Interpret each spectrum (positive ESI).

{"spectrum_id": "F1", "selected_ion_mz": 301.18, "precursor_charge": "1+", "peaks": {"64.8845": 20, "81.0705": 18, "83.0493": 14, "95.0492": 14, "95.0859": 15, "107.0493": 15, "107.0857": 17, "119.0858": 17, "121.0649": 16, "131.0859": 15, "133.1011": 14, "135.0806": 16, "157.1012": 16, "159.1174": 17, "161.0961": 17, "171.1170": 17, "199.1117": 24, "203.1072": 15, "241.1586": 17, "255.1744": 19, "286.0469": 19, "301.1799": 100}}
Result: Small ions: 171.1170 C13H15+, 157.1012 C12H13+, 135.0806 C9H11O+, 131.0859 C10H11+, 119.0858 C9H11+, 107.0857 C8H11+, 107.0493 C7H7O+, 95.0859 C7H11+, 83.0493 C5H7O+, 81.0705 C6H9+. It comes off at 3.4 min.

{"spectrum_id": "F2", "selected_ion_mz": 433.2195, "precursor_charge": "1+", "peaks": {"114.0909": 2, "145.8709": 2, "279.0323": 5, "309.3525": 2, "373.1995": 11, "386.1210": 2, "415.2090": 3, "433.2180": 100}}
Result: Not annotated. It comes off at 3.2 min.

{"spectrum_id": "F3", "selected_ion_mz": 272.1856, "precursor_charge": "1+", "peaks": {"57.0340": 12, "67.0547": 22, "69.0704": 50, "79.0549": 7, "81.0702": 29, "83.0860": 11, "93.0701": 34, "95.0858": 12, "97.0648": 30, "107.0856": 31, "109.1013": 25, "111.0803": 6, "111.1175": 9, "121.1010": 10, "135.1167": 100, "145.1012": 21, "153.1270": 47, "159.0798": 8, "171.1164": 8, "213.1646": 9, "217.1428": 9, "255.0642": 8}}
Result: Small ions: 111.1175 C8H15+, 109.1013 C8H13+, 107.0856 C8H11+, 95.0858 C7H11+, 93.0701 C7H9+, 83.0860 C6H11+, 81.0702 C6H9+, 79.0549 C6H7+, 69.0704 C5H9+, 67.0547 C5H7+, 57.0340 C3H5O+. It comes off at 3.0 min.

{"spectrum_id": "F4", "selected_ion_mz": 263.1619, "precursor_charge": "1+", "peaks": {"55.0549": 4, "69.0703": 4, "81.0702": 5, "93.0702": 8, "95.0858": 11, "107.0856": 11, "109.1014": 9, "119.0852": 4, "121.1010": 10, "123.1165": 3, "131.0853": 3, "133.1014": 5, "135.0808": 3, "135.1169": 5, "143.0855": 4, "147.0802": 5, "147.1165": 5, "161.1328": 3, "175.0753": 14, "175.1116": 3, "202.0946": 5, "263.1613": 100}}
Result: Small ions: 109.1014 C8H13+, 107.0856 C8H11+, 95.0858 C7H11+, 93.0702 C7H9+, 81.0702 C6H9+, 69.0703 C5H9+, 55.0549 C4H7+. It comes off at 3.5 min.

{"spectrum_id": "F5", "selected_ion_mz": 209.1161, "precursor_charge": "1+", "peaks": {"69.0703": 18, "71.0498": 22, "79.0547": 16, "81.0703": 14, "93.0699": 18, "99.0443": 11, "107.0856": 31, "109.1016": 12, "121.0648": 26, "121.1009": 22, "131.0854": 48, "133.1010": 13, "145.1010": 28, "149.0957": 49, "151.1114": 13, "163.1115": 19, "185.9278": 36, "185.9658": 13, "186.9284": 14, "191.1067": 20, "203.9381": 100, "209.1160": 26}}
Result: Small ions: 131.0854 C10H11+, 109.1016 C8H13+, 107.0856 C8H11+, 99.0443 C5H7O2+, 93.0699 C7H9+, 81.0703 C6H9+, 79.0547 C6H7+, 71.0498 C4H7O+, 69.0703 C5H9+. It comes off at 2.9 min.

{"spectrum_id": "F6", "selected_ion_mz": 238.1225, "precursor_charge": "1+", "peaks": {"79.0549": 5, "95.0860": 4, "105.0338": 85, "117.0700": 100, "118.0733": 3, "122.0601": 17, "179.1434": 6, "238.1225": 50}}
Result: Small ions: 117.0700 C9H9+. It comes off at 3.2 min.

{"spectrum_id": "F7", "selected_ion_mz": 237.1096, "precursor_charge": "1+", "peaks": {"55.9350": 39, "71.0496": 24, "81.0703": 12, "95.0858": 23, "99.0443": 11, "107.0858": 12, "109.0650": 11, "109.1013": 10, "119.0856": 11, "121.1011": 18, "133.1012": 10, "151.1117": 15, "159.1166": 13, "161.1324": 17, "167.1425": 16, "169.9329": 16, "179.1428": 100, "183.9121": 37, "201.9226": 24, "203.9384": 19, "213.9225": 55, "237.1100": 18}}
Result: Reads as inorganic or metal-containing ion. This scan alone may not settle the call. Estimated probability 0.78. It comes off at 3.1 min.

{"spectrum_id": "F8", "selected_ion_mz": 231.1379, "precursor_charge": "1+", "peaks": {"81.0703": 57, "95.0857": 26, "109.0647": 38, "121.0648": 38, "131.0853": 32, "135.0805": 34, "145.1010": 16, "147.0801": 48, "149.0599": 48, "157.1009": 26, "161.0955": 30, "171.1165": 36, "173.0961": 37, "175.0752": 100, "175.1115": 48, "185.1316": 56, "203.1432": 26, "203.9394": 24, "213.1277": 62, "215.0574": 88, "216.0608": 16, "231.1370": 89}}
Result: Small ions: 171.1165 C13H15+, 157.1009 C12H13+, 131.0853 C10H11+, 95.0857 C7H11+, 81.0703 C6H9+. It comes off at 3.4 min.

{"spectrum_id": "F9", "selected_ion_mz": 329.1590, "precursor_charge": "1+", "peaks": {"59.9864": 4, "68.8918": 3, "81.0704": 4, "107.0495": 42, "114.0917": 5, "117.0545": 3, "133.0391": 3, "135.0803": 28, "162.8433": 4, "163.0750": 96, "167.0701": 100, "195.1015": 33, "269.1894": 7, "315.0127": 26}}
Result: Small ions: 107.0495 C7H7O+. It comes off at 2.9 min.

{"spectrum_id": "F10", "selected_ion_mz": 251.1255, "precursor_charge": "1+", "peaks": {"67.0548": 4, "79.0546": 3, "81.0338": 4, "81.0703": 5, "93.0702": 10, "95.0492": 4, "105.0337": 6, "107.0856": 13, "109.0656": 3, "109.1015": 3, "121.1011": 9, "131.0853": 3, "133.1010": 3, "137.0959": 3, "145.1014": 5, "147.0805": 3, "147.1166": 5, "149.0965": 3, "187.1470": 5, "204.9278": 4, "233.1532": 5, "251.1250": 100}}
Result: Small ions: 109.1015 C8H13+, 109.0656 C7H9O+, 107.0856 C8H11+, 93.0702 C7H9+, 81.0703 C6H9+, 81.0338 C5H5O+, 79.0546 C6H7+, 67.0548 C5H7+. It comes off at 3.2 min.

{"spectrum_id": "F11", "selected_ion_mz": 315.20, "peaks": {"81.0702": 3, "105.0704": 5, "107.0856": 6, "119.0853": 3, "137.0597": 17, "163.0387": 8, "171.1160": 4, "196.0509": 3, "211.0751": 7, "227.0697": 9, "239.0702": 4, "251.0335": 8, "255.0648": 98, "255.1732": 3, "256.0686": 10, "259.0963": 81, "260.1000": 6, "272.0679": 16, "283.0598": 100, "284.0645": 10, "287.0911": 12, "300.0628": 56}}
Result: Small ions: 107.0856 C8H11+, 105.0704 C8H9+. It comes off at 3.0 min.

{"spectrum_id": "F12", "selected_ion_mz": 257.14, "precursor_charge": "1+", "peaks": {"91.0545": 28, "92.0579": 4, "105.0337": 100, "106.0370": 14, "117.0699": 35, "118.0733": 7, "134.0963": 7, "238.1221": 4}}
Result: Small ions: 134.0963 C9H12N+, 91.0545 C7H7+. Commonly read as 91.0545 (benzyl or tropylium), though other structures fit. It comes off at 3.2 min.

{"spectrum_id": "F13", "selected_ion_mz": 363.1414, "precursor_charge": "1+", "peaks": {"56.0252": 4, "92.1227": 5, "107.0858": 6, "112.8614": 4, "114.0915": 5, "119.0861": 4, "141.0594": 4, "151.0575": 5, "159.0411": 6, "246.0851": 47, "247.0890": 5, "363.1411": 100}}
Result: Small ions: 119.0861 C9H11+, 107.0858 C8H11+. It comes off at 3.4 min.

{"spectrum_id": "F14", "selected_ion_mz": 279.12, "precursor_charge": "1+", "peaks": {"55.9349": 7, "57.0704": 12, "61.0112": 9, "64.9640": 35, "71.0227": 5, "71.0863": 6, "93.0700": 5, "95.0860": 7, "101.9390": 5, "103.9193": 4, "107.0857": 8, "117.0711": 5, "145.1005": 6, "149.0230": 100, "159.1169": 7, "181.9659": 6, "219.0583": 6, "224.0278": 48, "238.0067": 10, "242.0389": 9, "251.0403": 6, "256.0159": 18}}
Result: Small ions: 107.0857 C8H11+, 95.0860 C7H11+, 93.0700 C7H9+, 71.0863 C5H11+, 57.0704 C4H9+. It comes off at 3.2 min.

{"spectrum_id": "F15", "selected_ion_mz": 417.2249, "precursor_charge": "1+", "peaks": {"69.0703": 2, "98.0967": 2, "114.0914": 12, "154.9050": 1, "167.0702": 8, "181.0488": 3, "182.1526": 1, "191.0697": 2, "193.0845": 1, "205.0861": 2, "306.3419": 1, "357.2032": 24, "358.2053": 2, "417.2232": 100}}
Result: Small ions: 98.0967 C6H12N+, 69.0703 C5H9+. It comes off at 3.4 min.

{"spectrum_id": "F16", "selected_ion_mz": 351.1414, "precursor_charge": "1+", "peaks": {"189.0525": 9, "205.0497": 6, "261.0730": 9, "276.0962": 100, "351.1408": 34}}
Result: Unassigned. It comes off at 2.9 min.

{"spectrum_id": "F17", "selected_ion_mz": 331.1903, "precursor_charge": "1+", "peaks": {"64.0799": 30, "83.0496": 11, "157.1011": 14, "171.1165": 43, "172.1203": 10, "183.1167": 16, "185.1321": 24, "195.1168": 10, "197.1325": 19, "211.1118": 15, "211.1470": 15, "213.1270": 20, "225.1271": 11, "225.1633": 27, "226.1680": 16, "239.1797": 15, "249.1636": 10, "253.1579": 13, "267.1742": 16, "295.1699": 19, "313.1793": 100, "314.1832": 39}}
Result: Small ions: 171.1165 C13H15+, 157.1011 C12H13+, 83.0496 C5H7O+. It comes off at 3.0 min.

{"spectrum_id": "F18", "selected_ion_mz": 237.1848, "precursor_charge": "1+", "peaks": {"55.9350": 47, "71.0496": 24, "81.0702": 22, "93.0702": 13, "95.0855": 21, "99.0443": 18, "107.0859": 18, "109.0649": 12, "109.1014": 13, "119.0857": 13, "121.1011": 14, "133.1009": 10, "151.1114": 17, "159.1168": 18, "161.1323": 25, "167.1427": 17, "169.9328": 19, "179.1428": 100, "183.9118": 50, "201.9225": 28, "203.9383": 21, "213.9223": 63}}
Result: Small ions: 161.1323 C12H17+, 119.0857 C9H11+, 109.1014 C8H13+, 109.0649 C7H9O+, 107.0859 C8H11+, 99.0443 C5H7O2+, 95.0855 C7H11+, 93.0702 C7H9+, 81.0702 C6H9+, 71.0496 C4H7O+. It comes off at 3.1 min.

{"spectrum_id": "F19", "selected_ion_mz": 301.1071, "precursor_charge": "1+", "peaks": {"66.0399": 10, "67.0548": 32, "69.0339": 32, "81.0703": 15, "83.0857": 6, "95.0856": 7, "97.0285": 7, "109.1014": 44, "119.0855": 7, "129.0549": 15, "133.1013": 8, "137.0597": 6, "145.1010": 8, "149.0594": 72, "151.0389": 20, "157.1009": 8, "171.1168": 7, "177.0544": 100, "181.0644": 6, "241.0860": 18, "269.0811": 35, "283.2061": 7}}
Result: Small ions: 171.1168 C13H15+, 157.1009 C12H13+, 129.0549 C6H9O3+, 119.0855 C9H11+, 97.0285 C5H5O2+, 95.0856 C7H11+, 83.0857 C6H11+, 81.0703 C6H9+, 69.0339 C4H5O+, 67.0548 C5H7+. It comes off at 3.1 min.

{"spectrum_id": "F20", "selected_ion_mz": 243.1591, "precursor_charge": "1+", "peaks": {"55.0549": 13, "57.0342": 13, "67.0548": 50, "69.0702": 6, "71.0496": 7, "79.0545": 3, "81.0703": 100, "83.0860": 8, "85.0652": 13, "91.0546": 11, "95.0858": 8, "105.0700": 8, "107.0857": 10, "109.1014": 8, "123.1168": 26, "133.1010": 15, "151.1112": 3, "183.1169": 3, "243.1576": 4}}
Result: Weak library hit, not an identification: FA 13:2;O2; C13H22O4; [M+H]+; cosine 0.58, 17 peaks. Small ions: 109.1014 C8H13+, 107.0857 C8H11+, 95.0858 C7H11+, 85.0652 C5H9O+, 83.0860 C6H11+, 81.0703 C6H9+, 71.0496 C4H7O+, 69.0702 C5H9+, 67.0548 C5H7+, 57.0342 C3H5O+, 55.0549 C4H7+. It comes off at 3.1 min.

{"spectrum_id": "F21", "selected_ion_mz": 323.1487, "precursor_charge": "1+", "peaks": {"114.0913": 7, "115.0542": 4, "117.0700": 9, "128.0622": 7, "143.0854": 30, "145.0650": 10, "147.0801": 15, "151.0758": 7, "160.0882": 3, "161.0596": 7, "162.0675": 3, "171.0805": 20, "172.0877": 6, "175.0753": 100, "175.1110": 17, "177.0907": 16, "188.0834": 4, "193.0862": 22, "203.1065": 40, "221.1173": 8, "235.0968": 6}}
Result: Small ions: 143.0854 C11H11+, 117.0700 C9H9+. It comes off at 3.4 min.

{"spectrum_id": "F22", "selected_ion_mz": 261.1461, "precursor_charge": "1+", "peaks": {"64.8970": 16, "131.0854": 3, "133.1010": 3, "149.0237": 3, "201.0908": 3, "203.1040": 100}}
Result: No confident match or formula. It comes off at 3.1 min.

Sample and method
Organism: Euphorbiaceae
Acquired on: Q-Exactive Plus
Preparation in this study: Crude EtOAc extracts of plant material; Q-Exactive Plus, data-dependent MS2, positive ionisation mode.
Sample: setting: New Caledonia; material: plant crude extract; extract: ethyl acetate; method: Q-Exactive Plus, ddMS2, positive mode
Project: New Caledonian Euphorbiaceae part1
Tags: euphorbiaceae, new-caledonia
Repository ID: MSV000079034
